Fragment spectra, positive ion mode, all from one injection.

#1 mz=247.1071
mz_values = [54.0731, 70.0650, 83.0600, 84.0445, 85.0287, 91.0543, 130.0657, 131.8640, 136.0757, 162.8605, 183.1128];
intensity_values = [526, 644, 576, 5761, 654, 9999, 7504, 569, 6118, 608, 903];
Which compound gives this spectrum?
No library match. No formula scored well. By mass alone: 136.0757 C8H10NO+, 91.0543 C7H7+, 85.0287 C4H5O2+, 84.0445 C4H6NO+, 83.0600 C4H7N2+, 70.0650 C4H8N+. Elutes at 344 s.

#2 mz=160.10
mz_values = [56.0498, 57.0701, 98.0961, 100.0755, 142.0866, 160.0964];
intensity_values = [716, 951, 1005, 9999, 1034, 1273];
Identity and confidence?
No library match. No formula scored well. Elutes at 347 s.

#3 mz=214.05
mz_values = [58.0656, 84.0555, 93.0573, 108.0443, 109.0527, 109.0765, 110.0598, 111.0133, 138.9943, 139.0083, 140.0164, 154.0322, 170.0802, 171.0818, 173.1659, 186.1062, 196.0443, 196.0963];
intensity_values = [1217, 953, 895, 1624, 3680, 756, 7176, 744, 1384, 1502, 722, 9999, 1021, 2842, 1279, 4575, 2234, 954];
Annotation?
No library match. No formula scored well. By mass alone: 109.0765 C6H9N2+, 108.0443 C6H6NO+, 84.0555 C3H6N3+, 58.0656 C3H8N+. Elutes at 349 s.

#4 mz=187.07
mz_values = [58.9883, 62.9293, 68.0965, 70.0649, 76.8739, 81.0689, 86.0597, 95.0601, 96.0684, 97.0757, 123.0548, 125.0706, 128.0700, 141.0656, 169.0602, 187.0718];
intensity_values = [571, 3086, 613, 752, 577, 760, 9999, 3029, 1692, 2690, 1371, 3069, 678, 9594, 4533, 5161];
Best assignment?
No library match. No formula scored well. By mass alone: 141.0656 C6H9N2O2+, 125.0706 C6H9N2O+, 97.0757 C5H9N2+, 95.0601 C5H7N2+, 86.0597 C4H8NO+, 70.0649 C4H8N+. Elutes at 355 s.

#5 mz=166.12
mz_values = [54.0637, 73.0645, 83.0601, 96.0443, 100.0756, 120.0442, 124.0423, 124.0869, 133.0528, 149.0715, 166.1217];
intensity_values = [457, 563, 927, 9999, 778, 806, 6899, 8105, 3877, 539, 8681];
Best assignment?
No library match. No formula scored well. By mass alone: 124.0869 C6H10N3+, 100.0756 C5H10NO+, 73.0645 C4H9O+. Elutes at 356 s.

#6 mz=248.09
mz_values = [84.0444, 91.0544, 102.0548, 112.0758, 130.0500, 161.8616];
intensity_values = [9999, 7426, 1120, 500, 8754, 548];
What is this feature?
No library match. No formula scored well. By mass alone: 130.0500 C5H8NO3+, 102.0548 C4H8NO2+, 91.0544 C7H7+, 84.0444 C4H6NO+. Elutes at 370 s.

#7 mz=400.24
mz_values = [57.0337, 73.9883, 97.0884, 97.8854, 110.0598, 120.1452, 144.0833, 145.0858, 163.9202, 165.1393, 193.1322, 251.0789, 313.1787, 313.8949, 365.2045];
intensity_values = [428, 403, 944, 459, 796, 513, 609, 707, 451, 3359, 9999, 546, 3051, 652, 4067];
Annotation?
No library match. No formula scored well. By mass alone: 145.0858 C7H13O3+, 110.0598 C6H8NO+. Elutes at 374 s.

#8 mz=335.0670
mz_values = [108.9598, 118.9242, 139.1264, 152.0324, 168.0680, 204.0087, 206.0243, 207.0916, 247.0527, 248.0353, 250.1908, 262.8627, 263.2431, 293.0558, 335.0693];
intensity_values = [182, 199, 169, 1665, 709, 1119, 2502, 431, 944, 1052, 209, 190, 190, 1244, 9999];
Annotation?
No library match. No formula scored well. Elutes at 378 s.

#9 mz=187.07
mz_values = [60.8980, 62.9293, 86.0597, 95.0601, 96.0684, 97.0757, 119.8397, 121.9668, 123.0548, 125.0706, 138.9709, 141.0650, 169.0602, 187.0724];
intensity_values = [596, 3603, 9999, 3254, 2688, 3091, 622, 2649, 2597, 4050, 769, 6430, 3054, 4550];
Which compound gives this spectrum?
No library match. No formula scored well. By mass alone: 125.0706 C6H9N2O+, 97.0757 C5H9N2+, 95.0601 C5H7N2+, 86.0597 C4H8NO+. Elutes at 390 s.

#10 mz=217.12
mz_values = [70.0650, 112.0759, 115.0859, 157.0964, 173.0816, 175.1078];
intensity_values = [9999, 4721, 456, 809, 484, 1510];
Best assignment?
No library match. No formula scored well. By mass alone: 112.0759 C6H10NO+, 70.0650 C4H8N+. Elutes at 403 s.

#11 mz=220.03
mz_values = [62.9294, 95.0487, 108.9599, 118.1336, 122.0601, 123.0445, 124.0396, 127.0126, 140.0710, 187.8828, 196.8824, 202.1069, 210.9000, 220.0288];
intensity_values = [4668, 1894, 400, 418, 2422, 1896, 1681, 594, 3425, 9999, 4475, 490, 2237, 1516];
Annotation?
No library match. No formula scored well. Elutes at 410 s.

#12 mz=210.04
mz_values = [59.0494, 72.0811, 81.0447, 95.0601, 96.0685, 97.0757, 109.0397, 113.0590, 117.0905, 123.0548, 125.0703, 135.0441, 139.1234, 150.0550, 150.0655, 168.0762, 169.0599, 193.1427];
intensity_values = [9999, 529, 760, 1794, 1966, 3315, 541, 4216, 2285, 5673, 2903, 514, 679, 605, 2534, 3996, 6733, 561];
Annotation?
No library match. No formula scored well. Elutes at 413 s.

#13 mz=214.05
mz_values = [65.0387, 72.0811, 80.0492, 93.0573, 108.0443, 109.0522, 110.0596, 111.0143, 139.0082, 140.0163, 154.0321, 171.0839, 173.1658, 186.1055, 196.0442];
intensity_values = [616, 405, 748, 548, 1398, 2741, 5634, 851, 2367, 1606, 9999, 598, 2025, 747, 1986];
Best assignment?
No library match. No formula scored well. By mass alone: 108.0443 C6H6NO+, 65.0387 C5H5+. Elutes at 419 s.

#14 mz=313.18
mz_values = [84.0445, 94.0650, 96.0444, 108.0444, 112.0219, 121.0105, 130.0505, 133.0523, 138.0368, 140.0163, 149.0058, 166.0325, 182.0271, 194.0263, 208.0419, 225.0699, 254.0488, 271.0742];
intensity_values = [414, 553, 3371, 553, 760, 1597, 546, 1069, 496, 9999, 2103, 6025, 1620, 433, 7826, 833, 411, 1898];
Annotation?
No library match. No formula scored well. By mass alone: 108.0444 C6H6NO+, 96.0444 C5H6NO+, 94.0650 C6H8N+. Elutes at 419 s.

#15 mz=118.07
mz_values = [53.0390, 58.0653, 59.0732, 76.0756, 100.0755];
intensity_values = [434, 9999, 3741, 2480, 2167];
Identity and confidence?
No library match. No formula scored well. By mass alone: 58.0653 C3H8N+. Elutes at 421 s.

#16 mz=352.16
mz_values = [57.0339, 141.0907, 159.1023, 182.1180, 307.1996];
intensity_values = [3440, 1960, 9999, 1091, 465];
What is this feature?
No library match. No formula scored well. By mass alone: 141.0907 C8H13O2+, 57.0339 C3H5O+. Elutes at 424 s.

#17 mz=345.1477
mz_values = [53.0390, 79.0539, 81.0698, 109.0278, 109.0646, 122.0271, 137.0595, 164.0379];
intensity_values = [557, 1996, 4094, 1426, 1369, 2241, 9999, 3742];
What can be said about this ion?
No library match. No formula scored well. By mass alone: 109.0646 C7H9O+, 81.0698 C6H9+, 79.0539 C6H7+, 53.0390 C4H5+. Elutes at 428 s.

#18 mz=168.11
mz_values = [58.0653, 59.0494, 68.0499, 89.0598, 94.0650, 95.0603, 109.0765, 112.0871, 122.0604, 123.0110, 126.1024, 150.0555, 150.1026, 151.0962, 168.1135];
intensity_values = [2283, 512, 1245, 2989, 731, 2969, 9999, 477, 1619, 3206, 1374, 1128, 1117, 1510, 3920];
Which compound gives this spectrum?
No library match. No formula scored well. By mass alone: 126.1024 C6H12N3+, 59.0494 C3H7O+, 58.0653 C3H8N+. Elutes at 428 s.

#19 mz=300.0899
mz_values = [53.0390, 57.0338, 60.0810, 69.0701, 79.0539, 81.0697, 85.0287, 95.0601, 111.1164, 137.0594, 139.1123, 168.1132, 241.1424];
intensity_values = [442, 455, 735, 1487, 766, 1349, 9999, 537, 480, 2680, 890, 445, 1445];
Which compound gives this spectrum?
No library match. No formula scored well. By mass alone: 95.0601 C5H7N2+, 85.0287 C4H5O2+, 81.0697 C6H9+, 79.0539 C6H7+, 69.0701 C5H9+, 60.0810 C3H10N+. Elutes at 430 s.

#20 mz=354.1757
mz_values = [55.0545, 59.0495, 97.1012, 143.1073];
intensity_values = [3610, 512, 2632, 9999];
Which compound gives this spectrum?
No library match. No formula scored well. By mass alone: 97.1012 C7H13+, 59.0495 C3H7O+, 55.0545 C4H7+. Elutes at 431 s.

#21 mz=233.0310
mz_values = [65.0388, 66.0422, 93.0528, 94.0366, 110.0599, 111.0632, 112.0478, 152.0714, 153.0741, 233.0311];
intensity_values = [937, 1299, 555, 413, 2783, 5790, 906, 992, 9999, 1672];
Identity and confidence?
Ion formula C8H10NO5S+; adduct and structure open. What was isolated is the M+1 isotope of that ion. Elutes at 433 s.

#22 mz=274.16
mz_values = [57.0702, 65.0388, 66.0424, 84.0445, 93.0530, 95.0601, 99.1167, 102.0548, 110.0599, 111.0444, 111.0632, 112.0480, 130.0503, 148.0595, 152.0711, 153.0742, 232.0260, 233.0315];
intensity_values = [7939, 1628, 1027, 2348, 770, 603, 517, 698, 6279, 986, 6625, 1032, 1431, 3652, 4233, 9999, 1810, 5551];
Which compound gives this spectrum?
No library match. No formula scored well. By mass alone: 111.0444 C6H7O2+, 110.0599 C6H8NO+, 102.0548 C4H8NO2+, 99.1167 C7H15+, 95.0601 C5H7N2+, 84.0445 C4H6NO+, 65.0388 C5H5+, 57.0702 C4H9+. Elutes at 441 s.

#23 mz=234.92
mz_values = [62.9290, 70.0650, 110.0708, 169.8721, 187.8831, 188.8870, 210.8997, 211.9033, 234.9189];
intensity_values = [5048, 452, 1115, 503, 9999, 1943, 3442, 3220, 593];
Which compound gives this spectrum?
Reads as inorganic or metal-containing ion. Elutes at 441 s.

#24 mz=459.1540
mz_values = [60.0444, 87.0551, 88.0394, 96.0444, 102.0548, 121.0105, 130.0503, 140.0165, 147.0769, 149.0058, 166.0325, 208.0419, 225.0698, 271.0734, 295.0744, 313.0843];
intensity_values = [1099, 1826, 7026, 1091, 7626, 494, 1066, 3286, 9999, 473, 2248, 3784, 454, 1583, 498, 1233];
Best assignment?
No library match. No formula scored well. By mass alone: 147.0769 C5H11N2O3+, 130.0503 C5H8NO3+, 102.0548 C4H8NO2+, 96.0444 C5H6NO+, 88.0394 C3H6NO2+, 87.0551 C3H7N2O+, 60.0444 C2H6NO+. Elutes at 446 s.

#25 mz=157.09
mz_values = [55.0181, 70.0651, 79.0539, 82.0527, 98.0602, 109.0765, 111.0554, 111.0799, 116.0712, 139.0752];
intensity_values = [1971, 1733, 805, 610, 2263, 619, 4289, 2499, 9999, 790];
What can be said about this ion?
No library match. No formula scored well. Elutes at 449 s.

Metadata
Organism or sample type: Homo sapiens
Mass spectrometer: Q Exactive
Extract: chloroform/methanol/water (1:3:1)
Smoking: ExSmoker
Clinical group: resistant hypertension patients
Material: urine
Method: pHILIC, Q Exactive, positive mode MS/MS
Study: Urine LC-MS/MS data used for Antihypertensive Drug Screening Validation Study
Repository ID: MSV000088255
